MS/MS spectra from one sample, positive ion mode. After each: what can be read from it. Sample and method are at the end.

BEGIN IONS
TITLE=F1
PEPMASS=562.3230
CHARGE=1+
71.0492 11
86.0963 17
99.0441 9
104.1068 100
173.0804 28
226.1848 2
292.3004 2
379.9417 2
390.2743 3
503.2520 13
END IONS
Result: Precursor loses C3H9N to 503.2520. Fragments with one fitting formula: 104.1068 C5H14NO+, 99.0441 C5H7O2+, 86.0963 C5H12N+, 71.0492 C4H7O+. Commonly read as 104.1068 (choline), 86.0963 (leucine or isoleucine immonium), though other structures fit. No confident formula. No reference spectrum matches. RT 256 s.

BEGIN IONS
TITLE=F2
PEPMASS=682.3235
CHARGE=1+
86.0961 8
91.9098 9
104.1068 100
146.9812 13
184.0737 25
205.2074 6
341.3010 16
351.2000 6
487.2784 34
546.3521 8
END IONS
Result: Fragments with one fitting formula: 104.1068 C5H14NO+, 86.0961 C5H12N+. Commonly read as 104.1068 (choline), though other structures fit. No confident formula. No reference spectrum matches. RT 256 s.

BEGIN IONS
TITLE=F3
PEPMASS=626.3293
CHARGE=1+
57.0703 30 C4H9+
71.0858 30 C5H11+
81.0700 10 C6H9+
88.0392 23 C3H6NO2+
95.0854 27 C7H11+
101.0232 11 C4H5O3+
175.0597 44 C7H11O5+
341.3051 51 C21H41O3+
441.3196 100 C25H45O6+
442.3239 11
END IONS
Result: Tentative composition C28H53NO12P+. RT 259 s.

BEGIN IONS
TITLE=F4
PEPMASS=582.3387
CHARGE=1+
57.0703 27 C4H9+
71.0858 26 C5H11+
85.1015 19 C6H13+
95.0854 22 C7H11+
101.0232 28 C4H5O3+
142.0259 55 C2H9NO4P+
155.0105 15 C3H8O5P+
175.0595 28 C7H11O5+
341.3042 50 C21H41O3+
441.3200 100 C25H45O6+
END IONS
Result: Tentatively the lipid PE 22:1;O2 (C27H52NO10P, [M+H]+). RT 262 s.

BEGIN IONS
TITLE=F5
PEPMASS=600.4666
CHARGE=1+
87.0441 4
89.0597 100 C4H9O2+
104.1069 3
133.0857 57 C6H13O3+
177.1118 10 C8H17O4+
184.0731 3
210.1303 2
221.1395 2
256.0002 2
415.2502 12
END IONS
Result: Likely Polidocanol, CCCCCCCCCCCCOCCOCCOCCOCCOCCOCCOCCOCCOCCO or a close isomer (C30H62O10, [M+NH4]+). Likely class: Organooxygen compounds. RT 263 s.
Possible structures for C30H62O10 [M+NH4]+ (probability): Polidocanol, CCCCCCCCCCCCOCCOCCOCCOCCOCCOCCOCCOCCOCCO (85%) | not listed (15%)

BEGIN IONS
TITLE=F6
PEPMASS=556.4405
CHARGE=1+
87.0439 4
89.0596 100 C4H9O2+
90.0631 1
107.0702 2
131.0697 1
133.0857 61 C6H13O3+
177.1117 19 C8H17O4+
221.1379 2
239.1475 1
371.2274 19 C16H35O9+
END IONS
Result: Likely Octaethylene glycol monododecyl ether, CCCCCCCCCCCCOCCOCCOCCOCCOCCOCCOCCOCCO or a close isomer (C28H58O9, [M+NH4]+). RT 263 s.
Possible structures for C28H58O9 [M+NH4]+ (probability): Octaethylene glycol monododecyl ether, CCCCCCCCCCCCOCCOCCOCCOCCOCCOCCOCCOCCO (75%) | not listed (25%)

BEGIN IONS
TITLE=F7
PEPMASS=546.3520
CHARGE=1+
80.9480 4
86.0966 9 C5H12N+
91.9153 6
104.1068 100 C5H14NO+
146.9817 30 C2H5NaO4P+
409.7817 5
487.2751 31
END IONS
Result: Tentatively the lipid LPC 18:0 (C26H54NO7P, [M+Na]+). RT 264 s.

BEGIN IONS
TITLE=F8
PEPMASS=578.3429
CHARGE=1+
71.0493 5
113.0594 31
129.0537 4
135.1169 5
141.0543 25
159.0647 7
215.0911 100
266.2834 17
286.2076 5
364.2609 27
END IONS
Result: Candidate ion formulas, none certain: C28H53NO9P+, score 0.67; C30H48N3O8+, score 0.10. If right, neutral C28H52NO9P, [M+H]+. Under C28H53NO9P+: main product ions: 364.2609 C18H39NO4P+, 266.2834 C18H36N+, 215.0911 C10H15O5+, 159.0647 C7H11O4+, 141.0543 C7H9O3+, 135.1169 C10H15+, 129.0537 C6H9O3+, 113.0594 C6H9O2+, 71.0493 C4H7O+. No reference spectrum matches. RT 266 s.

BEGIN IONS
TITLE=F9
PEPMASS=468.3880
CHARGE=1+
57.0703 1
71.0855 1
89.0596 100
107.0701 2
133.0856 57
177.1119 13
195.1222 3
239.1497 1
283.1742 44 C12H27O7+
284.1771 1
END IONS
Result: Likely formula C24H50O7 ([M+NH4]+, ion C24H54NO7+). RT 266 s.
Possible structures for C24H50O7 [M+NH4]+ (probability): Hexaethylene glycol monododecyl ether, CCCCCCCCCCCCOCCOCCOCCOCCOCCOCCO (38%) | CCCCCCCCCCC(C)OCCOCCOCCOCCOCCOCCO (in silico) (5%) | not listed (57%)

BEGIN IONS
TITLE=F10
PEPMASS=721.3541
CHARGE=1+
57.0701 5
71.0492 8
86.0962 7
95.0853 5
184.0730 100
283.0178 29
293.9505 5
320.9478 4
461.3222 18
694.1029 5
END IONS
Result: Fragments with one fitting formula: 95.0853 C7H11+, 86.0962 C5H12N+, 71.0492 C4H7O+, 57.0701 C4H9+. No confident formula. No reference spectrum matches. RT 267 s.

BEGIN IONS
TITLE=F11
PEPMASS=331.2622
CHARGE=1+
67.0544 16 C5H7+
81.0699 21 C6H9+
91.0540 29 C7H7+
95.0854 18 C7H11+
105.0697 41 C8H9+
119.0853 34 C9H11+
131.0852 34 C10H11+
133.1008 25 C10H13+
145.1009 17 C11H13+
331.2622 100 precursor
END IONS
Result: Likely formula C22H34O2 ([M+H]+, ion C22H35O2+). RT 267 s.

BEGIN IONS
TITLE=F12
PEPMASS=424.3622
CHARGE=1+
57.0703 3
71.0858 3
85.0285 9 C4H5O2+
89.0596 100
133.0857 69
151.0965 4
177.1116 10
195.1219 4
239.1485 72 C10H23O6+
389.8354 2
END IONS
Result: Likely Laureth-5, CCCCCCCCCCCCOCCOCCOCCOCCOCCO or a close isomer (C22H46O6, [M+NH4]+). RT 268 s.
Possible structures for C22H46O6 [M+NH4]+ (probability): Laureth-5, CCCCCCCCCCCCOCCOCCOCCOCCOCCO (49%) | CCCCCCCCCCC(C)OCCOCCOCCOCCOCCO (17%) | CCCCCCCCCC(CC)OCCOCCOCCOCCOCCO (9%) | CCCCCCCC(CCCC)OCCOCCOCCOCCOCCO (4%) | not listed (21%)

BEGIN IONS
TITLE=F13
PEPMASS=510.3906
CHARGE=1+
60.0808 3
86.0963 14 C5H12N+
104.1067 100 C5H14NO+
184.0730 17 C5H15NO4P+
286.7664 3
510.3924 8 precursor
END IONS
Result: Likely formula C26H56NO6P ([M+H]+, ion C26H57NO6P+). RT 268 s.

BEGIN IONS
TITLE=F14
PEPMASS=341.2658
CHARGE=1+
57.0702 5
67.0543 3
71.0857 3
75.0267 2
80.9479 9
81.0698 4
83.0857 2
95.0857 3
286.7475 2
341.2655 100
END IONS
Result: Fragments with one fitting formula: 95.0857 C7H11+, 83.0857 C6H11+, 81.0698 C6H9+, 71.0857 C5H11+, 67.0543 C5H7+, 57.0702 C4H9+. No confident formula. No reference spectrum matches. RT 269 s.

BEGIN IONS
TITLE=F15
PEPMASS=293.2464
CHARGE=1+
67.0544 64 C5H7+
81.0698 94 C6H9+
93.0699 12 C7H9+
95.0854 100 C7H11+
109.1013 51 C8H13+
121.1011 11 C9H13+
123.1166 38 C9H15+
137.1319 13 C10H17+
173.1319 13
293.2462 35 precursor
END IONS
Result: Tentatively the lipid FA 18:3 methyl ester (C19H32O2, [M+H]+). RT 269 s.

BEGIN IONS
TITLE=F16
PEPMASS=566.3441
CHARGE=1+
71.0857 10 C5H11+
85.0281 14 C4H5O2+
101.0230 16 C4H5O3+
175.0596 14 C7H11O5+
184.0733 74 C5H15NO4P+
282.9729 9
294.3151 100 C20H40N+
392.2907 93 C20H43NO4P+
393.2956 10
425.3237 70 C25H45O5+
END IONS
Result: Tentative composition C27H53NO9P+. RT 270 s.

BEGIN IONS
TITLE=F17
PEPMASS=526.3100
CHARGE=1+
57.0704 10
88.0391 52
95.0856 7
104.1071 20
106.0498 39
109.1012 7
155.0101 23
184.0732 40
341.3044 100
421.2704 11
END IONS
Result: Fragments with one fitting formula: 109.1012 C8H13+, 106.0498 C3H8NO3+, 104.1071 C5H14NO+, 95.0856 C7H11+, 88.0391 C3H6NO2+, 57.0704 C4H9+. Commonly read as 104.1071 (choline), though other structures fit. Candidate ion formulas, none certain: C24H49NO9P+, score 0.09. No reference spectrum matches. RT 270 s.

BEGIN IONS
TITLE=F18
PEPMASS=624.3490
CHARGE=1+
57.0703 26 C4H9+
71.0493 58 C4H7O+
71.0857 23 C5H11+
81.0700 7 C6H9+
85.1009 14 C6H13+
95.0853 23 C7H11+
99.0439 41 C5H7O2+
109.1010 13 C8H13+
184.0733 31 C5H15NO4P+
439.3412 100 C26H47O5+
END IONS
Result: Tentatively the lipid PS 23:1;O (C29H54NO11P, [M+H]+). RT 272 s.

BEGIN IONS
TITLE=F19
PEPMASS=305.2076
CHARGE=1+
67.0544 8 C5H7+
79.0542 8 C6H7+
81.0698 15 C6H9+
93.0698 27 C7H9+
95.0857 16 C7H11+
107.0854 17 C8H11+
121.1008 17 C9H13+
135.1163 22 C10H15+
207.1745 21 C14H23O+ (C3H7NaO2 lost)
305.2077 100 precursor
END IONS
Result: Tentatively the lipid FA 16:2;O methyl ester (C17H30O3, [M+Na]+). Another ion of the same compound would help confirm this. RT 273 s.

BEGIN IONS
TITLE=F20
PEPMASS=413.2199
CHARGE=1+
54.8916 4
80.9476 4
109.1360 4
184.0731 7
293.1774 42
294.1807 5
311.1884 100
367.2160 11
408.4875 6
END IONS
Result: Precursor loses CH2O2 to 367.2160. Candidate ion formulas, none certain: C19H33N4O4S+, score 0.14. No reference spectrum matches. RT 278 s.

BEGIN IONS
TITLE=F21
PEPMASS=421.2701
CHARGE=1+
52.9251 5
57.0702 8 C4H9+
81.0701 6 C6H9+
98.9838 30 H4O4P+
155.0099 84 C3H8O5P+
183.0414 100 C5H12O5P+
184.0720 12
END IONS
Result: Tentative composition C21H42O6P+. RT 280 s.

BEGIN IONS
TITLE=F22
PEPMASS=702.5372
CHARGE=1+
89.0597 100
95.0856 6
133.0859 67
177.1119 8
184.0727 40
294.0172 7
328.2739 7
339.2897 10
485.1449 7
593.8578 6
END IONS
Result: Fragments with one fitting formula: 133.0859 C6H13O3+, 95.0856 C7H11+, 89.0597 C4H9O2+. Commonly read as 133.0859 (polyethylene glycol unit), 89.0597 (polyethylene glycol unit), though other structures fit. No confident formula. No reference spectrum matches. RT 281 s.

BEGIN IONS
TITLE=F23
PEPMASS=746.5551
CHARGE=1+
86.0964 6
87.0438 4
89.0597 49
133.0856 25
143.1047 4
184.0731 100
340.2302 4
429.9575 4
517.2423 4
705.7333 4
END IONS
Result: Fragments with one fitting formula: 133.0856 C6H13O3+, 89.0597 C4H9O2+, 86.0964 C5H12N+. Commonly read as 133.0856 (polyethylene glycol unit), 89.0597 (polyethylene glycol unit), though other structures fit. No confident formula. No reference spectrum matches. RT 282 s.

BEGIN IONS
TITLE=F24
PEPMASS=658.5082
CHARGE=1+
87.0440 5 C4H7O2+
89.0596 100 C4H9O2+
106.1220 1
131.0704 2
133.0857 58 C6H13O3+
177.1120 13 C8H17O4+
184.0727 10 C9H12O4+•
459.2788 6 C20H43O11+
524.5226 1
574.6707 1
END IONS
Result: Likely formula C33H68O11 ([M+NH4]+, ion C33H72NO11+). Likely class: Organooxygen compounds. RT 284 s.
Possible structures for C33H68O11 [M+NH4]+ (probability): C13-Alcohol-10-ethoxylate, CCCCCCCCCCCCCOCCOCCOCCOCCOCCOCCOCCOCCOCCOCCO (23%) | CCCCCCCCCCCC(C)OCCOCCOCCOCCOCCOCCOCCOCCOCCOCCO (20%) | CC(C)CCCCCCCCCCOCCOCCOCCOCCOCCOCCOCCOCCOCCOCCO (5%) | not listed (52%)

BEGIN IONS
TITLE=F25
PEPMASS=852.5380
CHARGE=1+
86.0963 34 C5H12N+
136.1520 8
140.8194 7
184.0731 100 C5H15NO4P+
201.1521 7
360.3677 8
529.5329 11 C37H69O+
END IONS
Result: Likely formula C46H78NO11P ([M+H]+, ion C46H79NO11P+). RT 285 s.
Possible structures for C46H78NO11P [M+H]+ (probability): CCCCCC=CCC(O)C=CC=CC=CC(O)CCCC(=O)OCC(COP(=O)([O-])OCC[N+](C)(C)C)OC(=O)CCCCCCCCc1oc(CCC)c(C)c1C (11%) | CCCCCC=CCC(O)C=CC=CC=CC(O)CCCC(=O)OC(COC(=O)CCCCCCCCc1oc(CCC)c(C)c1C)COP(=O)([O-])OCC[N+](C)(C)C (7%) | CCCCCC(O)C=CC=CCC=CC=CC(O)CCCC(=O)OCC(COP(=O)([O-])OCC[N+](C)(C)C)OC(=O)CCCCCCCCc1oc(CCC)c(C)c1C (4%) | CCCCCC(O)C=CC=CCC=CC=CC(O)CCCC(=O)OC(COC(=O)CCCCCCCCc1oc(CCC)c(C)c1C)COP(=O)([O-])OCC[N+](C)(C)C (3%) | not listed (75%)

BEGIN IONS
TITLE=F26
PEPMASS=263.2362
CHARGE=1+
64.9779 13
67.0547 45 C5H7+
81.0699 70 C6H9+
83.0856 23 C6H11+
95.0854 64 C7H11+
109.1009 46 C8H13+
121.1010 24 C9H13+
123.1159 12 C9H15+
245.2257 34 C18H29+ (H2O lost)
263.2364 100 precursor
END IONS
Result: Composition C18H31O+; not identified further. Likely class: Fatty Acyls. RT 287 s.

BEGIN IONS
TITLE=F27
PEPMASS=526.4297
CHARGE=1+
87.0440 3
88.0392 11
89.0596 100
133.0857 58
155.0101 5
177.1113 17
221.1378 3
327.1995 27 C14H31O8+
341.3047 26
435.9735 3
END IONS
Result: Likely formula C27H56O8 ([M+NH4]+, ion C27H60NO8+). RT 287 s.
Possible structures for C27H56O8 [M+NH4]+ (probability): CCCCCCCCCCCCCOCCOCCOCCOCCOCCOCCOCCO (22%) | CCCCCCCCCCCC(C)OCCOCCOCCOCCOCCOCCOCCO (in silico) (6%) | CC(C)CCCCCCCCCCOCCOCCOCCOCCOCCOCCOCCO (4%) | not listed (68%)

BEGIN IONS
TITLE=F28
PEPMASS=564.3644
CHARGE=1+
71.0493 30 C4H7O+
81.9825 6
99.0439 37 C5H7O2+
129.0544 8 C6H9O3+
173.0806 100 C8H13O4+
314.7775 6
392.2917 28 C20H43NO4P+
492.9010 7
525.1174 7
END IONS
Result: Tentative composition C28H55NO8P+. RT 289 s.

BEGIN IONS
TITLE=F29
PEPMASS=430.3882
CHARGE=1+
57.0702 4
60.0813 3
85.0284 21 C4H5O2+
86.0318 5
184.0728 5
311.2932 100 C20H39O2+
312.2972 11
320.7186 3
348.6779 3
430.3865 22 precursor
END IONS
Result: Tentative composition C25H52NO4+. RT 294 s.
Possible structures for C25H52NO4 [M]+ (probability): bis(2-hydroxyethyl)-methyl-(2-octadecanoyloxyethyl)azanium, CCCCCCCCCCCCCCCCCC(=O)OCC[N+](C)(CCO)CCO (27%) | not listed (73%)

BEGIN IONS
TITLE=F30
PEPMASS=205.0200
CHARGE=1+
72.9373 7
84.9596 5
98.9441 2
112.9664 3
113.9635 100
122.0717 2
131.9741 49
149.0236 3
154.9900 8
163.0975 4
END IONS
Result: Reads as inorganic or metal-containing ion. RT 294 s.

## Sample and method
Instrument: Q Exactive
Study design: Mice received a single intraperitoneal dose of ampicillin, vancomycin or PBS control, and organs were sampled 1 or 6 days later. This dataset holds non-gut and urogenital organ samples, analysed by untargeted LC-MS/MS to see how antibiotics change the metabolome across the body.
Run type: blank
Project: ABX 3D Mouse Plates 22-28
